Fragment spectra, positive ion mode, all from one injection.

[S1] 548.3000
81.0694 3
83.0460 3
88.0752 4
97.0615 4
111.0431 5 C6H7O2+
119.0848 100 C9H11+
120.0881 10
133.0621 13
135.0770 7
144.0685 7
183.9223 4
263.1243 29
264.1425 8 C11H22NO6+
295.1288 4
304.9344 4
392.6721 4
397.1913 22
398.2178 4
422.2839 4
426.1704 4
485.3190 4
528.5011 4
531.2715 39 C33H39O6+ (loss of NH3)
531.4964 4
532.2731 14
536.9862 4
537.9946 4
545.2054 4
What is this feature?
C33H42NO6+; most likely C33H38O6 as [M+NH4]+. No structure assigned. This scan alone may not settle the call. (p = 0.84). Retention 10.6 min.

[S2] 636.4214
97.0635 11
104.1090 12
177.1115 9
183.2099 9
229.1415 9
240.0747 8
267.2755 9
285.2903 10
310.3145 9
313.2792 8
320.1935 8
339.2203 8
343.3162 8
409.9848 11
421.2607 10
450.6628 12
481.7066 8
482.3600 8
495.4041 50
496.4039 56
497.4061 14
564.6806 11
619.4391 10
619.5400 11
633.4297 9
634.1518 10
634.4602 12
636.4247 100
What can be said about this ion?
Ion formula probably C32H63NO9P+. Retention 10.5 min.

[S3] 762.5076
125.0009 3
164.0075 12
184.0724 100 C5H15NO4P+
184.8918 2
185.0759 6
186.0739 3
313.2697 2
316.1016 2
339.2886 2
577.5148 13 C37H69O4+
578.5223 11
579.5253 3
599.4957 4
619.6008 2
621.4847 12 C41H65O4+
622.4887 5
623.5040 4 C41H67O4+
625.5165 7 C41H69O4+
719.4648 4 C41H68O8P+ (loss of C2H5N)
720.4393 2
721.4694 2
725.3788 2
758.5657 3
759.5686 6
759.6462 2
760.4905 2
760.5833 47
762.5081 32 C43H73NO8P+ precursor
Best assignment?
Ion formula probably C43H73NO8P+. This scan alone may not settle the call. (p = 0.63). Retention 10.7 min.

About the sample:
Organism: Mus musculus
MS platform: Bruker impact HD (Q-TOF)
Study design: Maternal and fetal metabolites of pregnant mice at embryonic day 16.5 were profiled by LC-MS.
Time: embryonic day 16.5
Data set: Maternal and fetal metabolites GF/SPF E16.5 (mouse)
